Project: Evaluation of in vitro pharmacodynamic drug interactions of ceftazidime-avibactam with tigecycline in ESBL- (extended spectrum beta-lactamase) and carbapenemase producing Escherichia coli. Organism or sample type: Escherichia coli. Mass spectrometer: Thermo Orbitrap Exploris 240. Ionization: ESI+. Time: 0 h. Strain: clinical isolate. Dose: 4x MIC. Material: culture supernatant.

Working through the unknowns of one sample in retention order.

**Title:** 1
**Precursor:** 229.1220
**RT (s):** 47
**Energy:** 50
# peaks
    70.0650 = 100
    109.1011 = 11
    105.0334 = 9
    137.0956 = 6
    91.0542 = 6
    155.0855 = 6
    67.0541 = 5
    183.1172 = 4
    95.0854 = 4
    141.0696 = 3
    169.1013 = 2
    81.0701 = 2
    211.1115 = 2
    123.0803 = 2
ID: Small ions: 155.0855 C12H11+, 137.0956 C9H13O+, 109.1011 C8H13+, 91.0542 C7H7+, 70.0650 C4H8N+. Often a marker: 70.0650 (proline immonium); isomers are possible. Formula: undetermined. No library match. The spectrum may be mixed.

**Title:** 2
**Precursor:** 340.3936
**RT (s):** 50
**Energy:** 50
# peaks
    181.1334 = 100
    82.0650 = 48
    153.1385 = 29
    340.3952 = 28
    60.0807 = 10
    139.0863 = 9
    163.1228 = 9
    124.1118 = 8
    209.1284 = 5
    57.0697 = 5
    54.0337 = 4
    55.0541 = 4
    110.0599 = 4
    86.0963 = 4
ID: Small ions: 139.0863 C7H11N2O+, 124.1118 C8H14N+, 82.0650 C5H8N+, 60.0807 C3H10N+. Formula: undetermined. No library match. The spectrum may be mixed.

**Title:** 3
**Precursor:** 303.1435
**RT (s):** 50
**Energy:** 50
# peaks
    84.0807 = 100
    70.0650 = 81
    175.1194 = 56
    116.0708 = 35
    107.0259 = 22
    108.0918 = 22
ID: Small ions: 116.0708 C5H10NO2+, 84.0807 C5H10N+, 70.0650 C4H8N+. Often a marker: 84.0807 (lysine or pipecolate immonium), 70.0650 (proline immonium); isomers are possible. Formula: undetermined. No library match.

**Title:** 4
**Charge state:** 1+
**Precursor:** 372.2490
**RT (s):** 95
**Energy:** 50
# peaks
    86.0966 = 100 <C5H12N+>
    72.0807 = 91 <C4H10N+>
    70.0650 = 75 <C4H8N+>
    128.1071 = 51 <C7H14NO+>
    114.0912 = 45 <C6H12NO+>
    159.0915 = 37 <C10H11N2+>
    55.9352 = 32
    112.1110 = 31 <C7H14N+>
ID: Best ion formula, uncertain: C18H34N3O5+. This ion alone may not settle the call.

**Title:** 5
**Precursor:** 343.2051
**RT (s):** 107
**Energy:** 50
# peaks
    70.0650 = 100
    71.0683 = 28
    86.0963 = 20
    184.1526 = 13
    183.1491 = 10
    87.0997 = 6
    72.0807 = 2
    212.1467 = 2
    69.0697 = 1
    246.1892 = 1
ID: C16H28N3O5+; most likely C16H27N3O5 as [M+H]+. No structure assigned. Class: Carboxylic acids and derivatives. The selected precursor is its M+1 isotope peak. The spectrum may be mixed.

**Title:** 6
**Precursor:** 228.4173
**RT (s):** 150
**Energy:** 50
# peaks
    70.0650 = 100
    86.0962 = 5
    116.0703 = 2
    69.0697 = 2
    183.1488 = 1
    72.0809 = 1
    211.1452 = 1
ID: Formula: undetermined. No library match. The spectrum may be mixed.

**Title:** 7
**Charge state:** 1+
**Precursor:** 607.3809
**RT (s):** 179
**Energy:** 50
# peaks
    70.0650 = 100 <C4H8N+>
    169.1330 = 43 <C9H17N2O+>
    213.1235 = 30 <C10H17N2O3+>
    197.1280 = 25 <C10H17N2O2+>
    296.1969 = 22 <C15H26N3O3+>
    116.0705 = 9 <C5H10NO2+>
    72.0811 = 8 <C4H10N+>
    187.2249 = 5
    352.7729 = 4
ID: [M+H]+ of C30H50N6O7; a weak lead is CC(C)C(NC(=O)C1CCCN1)C(=O)NC(C(=O)NC(C(=O)N1CCCC1C(=O)N1CCCC1C(=O)O)C(C)C)C(C)C or something close to it. Class: Polypeptides.
Ranked candidates for C30H50N6O7 [M+H]+: CC(C)C(NC(=O)C1CCCN1)C(=O)NC(C(=O)NC(C(=O)N1CCCC1C(=O)N1CCCC1C(=O)O)C(C)C)C(C)C: 0.60; other: 0.40

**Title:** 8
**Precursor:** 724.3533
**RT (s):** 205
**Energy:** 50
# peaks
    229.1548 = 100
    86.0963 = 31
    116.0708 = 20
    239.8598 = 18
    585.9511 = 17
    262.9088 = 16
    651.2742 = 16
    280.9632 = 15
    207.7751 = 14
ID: Small ions: 116.0708 C5H10NO2+, 86.0963 C5H12N+. Often a marker: 86.0963 (leucine or isoleucine immonium); isomers are possible. Formula: undetermined. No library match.

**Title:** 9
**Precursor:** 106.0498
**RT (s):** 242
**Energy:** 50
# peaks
    60.0443 = 100 <C2H6NO+ (CH2O2 lost)>
    88.0391 = 12 <C3H6NO2+ (H2O lost)>
    42.0338 = 8 <C2H4N+ (CH2O2 + H2O lost)>
    44.8277 = 6
    44.2798 = 6
ID: [M+H]+ of C3H7NO3; a weak lead is SERINE, NC(CO)C(=O)O or something close to it.
Ranked candidates for C3H7NO3 [M+H]+: SERINE, NC(CO)C(=O)O: 0.42; other: 0.58

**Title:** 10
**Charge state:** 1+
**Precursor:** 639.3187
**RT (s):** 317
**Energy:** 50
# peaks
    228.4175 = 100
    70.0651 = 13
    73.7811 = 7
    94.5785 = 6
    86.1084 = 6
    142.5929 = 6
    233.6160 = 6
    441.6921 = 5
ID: Best ion formula, uncertain: C26H51N6O8S2+. This ion alone may not settle the call. Some main peaks are unassigned, so the spectrum may be mixed.

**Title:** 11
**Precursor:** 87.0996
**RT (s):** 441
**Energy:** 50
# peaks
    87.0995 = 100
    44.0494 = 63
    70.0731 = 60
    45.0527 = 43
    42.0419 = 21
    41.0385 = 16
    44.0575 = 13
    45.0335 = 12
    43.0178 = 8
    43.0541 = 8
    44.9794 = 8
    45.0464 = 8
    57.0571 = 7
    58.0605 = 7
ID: The ion is C5H12N+. The selected precursor is its M+1 isotope peak.

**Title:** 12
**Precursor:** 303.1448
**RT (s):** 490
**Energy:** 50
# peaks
    110.0711 = 100 <C5H8N3+>
    83.0603 = 13 <C4H7N2+>
    93.0442 = 9 <C5H5N2+>
    70.0650 = 8 <C4H8N+>
    84.0812 = 5 <C5H10N+>
    62.9126 = 4
    98.0965 = 4
    63.9935 = 4
ID: [M+H]+ of C15H18N4O3; a weak lead is Histidinyl-Phenylalanine, NC(Cc1cnc[nH]1)C(=O)NC(Cc1ccccc1)C(=O)O or something close to it. Class: Carboxylic acids and derivatives.
Ranked candidates for C15H18N4O3 [M+H]+: Histidinyl-Phenylalanine, NC(Cc1cnc[nH]1)C(=O)NC(Cc1ccccc1)C(=O)O: 0.34; Phe-his, NC(Cc1ccccc1)C(=O)NC(Cc1cnc[nH]1)C(=O)O: 0.05; other: 0.61

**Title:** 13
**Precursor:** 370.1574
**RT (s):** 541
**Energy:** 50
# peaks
    110.0710 = 100 <C5H8N3+>
    70.0650 = 48 <C4H8N+>
    122.0715 = 24 <C6H8N3+>
    156.0267 = 16 <C4H7NNaO4+>
    195.0880 = 15 <C10H13NO3+•>
    239.1145 = 12
    95.0606 = 12 <C5H7N2+>
    150.0919 = 11 <C9H12NO+>
    156.0767 = 10 <C6H10N3O2+>
    326.1327 = 10 <C12H21N3NaO6+ (C2H4O lost)>
    213.1220 = 9
    167.0921 = 9 <C6H15O5+>
    139.1231 = 8 <C8H15N2+>
    150.0654 = 8 <C7H8N3O+>
ID: Best ion formula, uncertain: C14H25N3NaO7+.

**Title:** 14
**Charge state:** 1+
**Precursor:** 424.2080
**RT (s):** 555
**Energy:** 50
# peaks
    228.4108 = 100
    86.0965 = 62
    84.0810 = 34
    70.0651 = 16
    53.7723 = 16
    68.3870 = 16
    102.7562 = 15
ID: The ion is C20H30N3O7+. A better scan would help confirm this. Some main peaks are unassigned, so the spectrum may be mixed.

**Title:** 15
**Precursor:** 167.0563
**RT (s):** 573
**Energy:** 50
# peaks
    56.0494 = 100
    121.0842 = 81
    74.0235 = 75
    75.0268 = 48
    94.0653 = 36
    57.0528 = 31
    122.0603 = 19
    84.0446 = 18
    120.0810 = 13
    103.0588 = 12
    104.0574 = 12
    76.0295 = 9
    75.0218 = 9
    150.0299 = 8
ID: [M+H]+ of C5H11NO3S, probably Methionine sulfoxide, C[S+]([O-])CCC(N)C(=O)O. Class: Carboxylic acids and derivatives. The selected precursor is its M+1 isotope peak.

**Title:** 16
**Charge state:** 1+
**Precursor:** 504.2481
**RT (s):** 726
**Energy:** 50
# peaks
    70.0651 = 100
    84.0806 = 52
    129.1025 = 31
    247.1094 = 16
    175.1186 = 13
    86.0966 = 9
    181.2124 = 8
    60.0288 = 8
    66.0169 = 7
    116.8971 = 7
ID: Small ions: 129.1025 C6H13N2O+, 86.0966 C5H12N+, 84.0806 C5H10N+, 70.0651 C4H8N+. Often a marker: 84.0806 (lysine or pipecolate immonium), 70.0651 (proline immonium); isomers are possible. Tentative formulas, best first: C29H34N3O5+, score 0.37. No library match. The spectrum may be mixed.

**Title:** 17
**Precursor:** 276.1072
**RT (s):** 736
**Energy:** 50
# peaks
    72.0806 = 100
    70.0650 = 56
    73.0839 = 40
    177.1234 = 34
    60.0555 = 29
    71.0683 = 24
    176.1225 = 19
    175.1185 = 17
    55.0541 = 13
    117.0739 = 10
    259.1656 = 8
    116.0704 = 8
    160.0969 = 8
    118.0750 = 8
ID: Small ions: 160.0969 C7H14NO3+, 116.0704 C5H10NO2+, 72.0806 C4H10N+, 70.0650 C4H8N+, 55.0541 C4H7+. Often a marker: 70.0650 (proline immonium); isomers are possible. Formula: undetermined. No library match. The spectrum may be mixed.

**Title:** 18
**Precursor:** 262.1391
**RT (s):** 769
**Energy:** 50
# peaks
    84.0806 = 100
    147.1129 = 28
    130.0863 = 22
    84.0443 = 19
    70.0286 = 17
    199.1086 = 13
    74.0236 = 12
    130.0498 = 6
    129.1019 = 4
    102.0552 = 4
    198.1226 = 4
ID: Small ions: 147.1129 C6H15N2O2+, 130.0863 C6H12NO2+, 130.0498 C5H8NO3+, 84.0806 C5H10N+, 84.0443 C4H6NO+, 74.0236 C2H4NO2+, 70.0286 C3H4NO+. Often a marker: 84.0806 (lysine or pipecolate immonium), 84.0443 (glutamate or glutamine fragment); isomers are possible. Formula: undetermined. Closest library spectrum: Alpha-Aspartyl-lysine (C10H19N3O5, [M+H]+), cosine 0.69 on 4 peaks; too weak to name it.

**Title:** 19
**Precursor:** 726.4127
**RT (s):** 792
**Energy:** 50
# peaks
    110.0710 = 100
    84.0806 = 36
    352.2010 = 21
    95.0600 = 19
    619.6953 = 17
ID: Small ions: 110.0710 C5H8N3+, 95.0600 C5H7N2+, 84.0806 C5H10N+. Often a marker: 110.0710 (histidine immonium), 84.0806 (lysine or pipecolate immonium); isomers are possible. Formula: undetermined. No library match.

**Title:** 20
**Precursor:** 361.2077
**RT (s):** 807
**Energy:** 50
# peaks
    84.0806 = 100 <C5H10N+>
    72.0805 = 54 <C4H10N+>
    129.1021 = 32 <C6H13N2O+>
    262.1403 = 26 <C10H20N3O5+ (C5H9NO lost)>
    70.0650 = 18 <C4H8N+>
    147.1136 = 13 <C6H15N2O2+>
    84.8747 = 13
    68.0268 = 12
    143.9870 = 11
    112.0738 = 11
ID: [M+H]+ of C15H28N4O6; a weak lead is Lys-Val-Asp, CC(C)C(NC(=O)C(N)CCCCN)C(=O)NC(CC(=O)O)C(=O)O or something close to it.
Ranked candidates for C15H28N4O6 [M+H]+: Lys-Val-Asp, CC(C)C(NC(=O)C(N)CCCCN)C(=O)NC(CC(=O)O)C(=O)O: 0.29; other: 0.71

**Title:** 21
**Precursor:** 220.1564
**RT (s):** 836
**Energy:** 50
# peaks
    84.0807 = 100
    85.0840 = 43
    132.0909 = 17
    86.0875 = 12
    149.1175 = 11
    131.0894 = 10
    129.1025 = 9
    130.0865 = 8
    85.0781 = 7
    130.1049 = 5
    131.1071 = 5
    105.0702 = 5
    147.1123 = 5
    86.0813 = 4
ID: The ion is C9H20N3O3+. The selected precursor is its M+2 isotope peak. The spectrum may be mixed.

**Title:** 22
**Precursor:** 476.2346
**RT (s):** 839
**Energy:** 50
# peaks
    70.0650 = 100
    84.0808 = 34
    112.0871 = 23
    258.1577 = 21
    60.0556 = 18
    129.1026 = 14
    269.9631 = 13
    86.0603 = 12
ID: Small ions: 112.0871 C5H10N3+, 86.0603 C4H8NO+, 84.0808 C5H10N+, 70.0650 C4H8N+. Often a marker: 84.0808 (lysine or pipecolate immonium), 70.0650 (proline immonium); isomers are possible. Formula: undetermined. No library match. The spectrum may be mixed.

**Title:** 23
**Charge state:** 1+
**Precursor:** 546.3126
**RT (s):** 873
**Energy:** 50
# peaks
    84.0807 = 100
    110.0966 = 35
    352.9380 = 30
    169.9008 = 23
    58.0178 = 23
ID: Small ions: 110.0966 C7H12N+, 84.0807 C5H10N+. Often a marker: 84.0807 (lysine or pipecolate immonium); isomers are possible. Formula: undetermined. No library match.

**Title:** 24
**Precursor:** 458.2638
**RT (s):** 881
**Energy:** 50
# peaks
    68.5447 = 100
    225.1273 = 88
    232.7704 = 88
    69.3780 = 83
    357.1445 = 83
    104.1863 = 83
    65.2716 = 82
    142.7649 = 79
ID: Best ion formula, uncertain: C21H42NNaO6P+. Some main peaks are unassigned, so the spectrum may be mixed.

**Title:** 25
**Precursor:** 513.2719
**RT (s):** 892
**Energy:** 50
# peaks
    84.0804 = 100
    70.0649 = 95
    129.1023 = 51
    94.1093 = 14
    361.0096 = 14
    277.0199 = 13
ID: Small ions: 129.1023 C6H13N2O+, 84.0804 C5H10N+, 70.0649 C4H8N+. Often a marker: 84.0804 (lysine or pipecolate immonium), 70.0649 (proline immonium); isomers are possible. Tentative formulas, best first: C25H42N2O7P+, score 0.11. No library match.

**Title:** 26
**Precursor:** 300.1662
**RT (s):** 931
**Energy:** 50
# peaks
    84.0807 = 100 <C5H10N+>
    228.4276 = 24
    228.3810 = 13
    70.0653 = 12 <C4H8N+>
    129.1027 = 11 <C6H13N2O+>
    156.3870 = 11
    280.5417 = 11
    80.2125 = 10
    100.2599 = 10
    67.3596 = 10
    55.7216 = 9
ID: Best ion formula, uncertain: C12H22N5O4+.
Ranked candidates for C12H21N5O4 [M+H]+: N6-(((1R,2R)-2-azidocyclopentyloxy)carbonyl)-lysine (ACPK), [N-]=[N+]=NC1CCCC1OC(=O)NCCCCC(N)C(=O)O: 0.13; other: 0.87

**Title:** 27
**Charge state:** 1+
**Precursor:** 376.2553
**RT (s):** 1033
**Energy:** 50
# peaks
    84.0806 = 100 <C5H10N+>
    129.1020 = 79 <C6H13N2O+>
    228.4151 = 22
    130.0859 = 11 <C6H12NO2+>
    65.6630 = 11
    115.2752 = 10
    113.3305 = 10
    73.7157 = 10
    215.6723 = 10
    146.4869 = 10
    100.6659 = 9
    56.4568 = 9
    140.7336 = 9
    66.4714 = 9
ID: C16H34N5O5+; most likely C16H33N5O5 as [M+H]+. No structure assigned. Class: Polypeptides.
Ranked candidates for C16H33N5O5 [M+H]+: lysylthreonyllysine, CC(O)C(NC(=O)C(N)CCCCN)C(=O)NC(CCCCN)C(=O)O: 0.21; threonyllysyllysine, CC(O)C(N)C(=O)NC(CCCCN)C(=O)NC(CCCCN)C(=O)O: 0.06; other: 0.73

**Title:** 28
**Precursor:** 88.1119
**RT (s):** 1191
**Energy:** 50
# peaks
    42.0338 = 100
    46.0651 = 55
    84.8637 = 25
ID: C5H14N+; most likely C5H13N as [M+H]+. No structure assigned. The spectrum may be mixed.
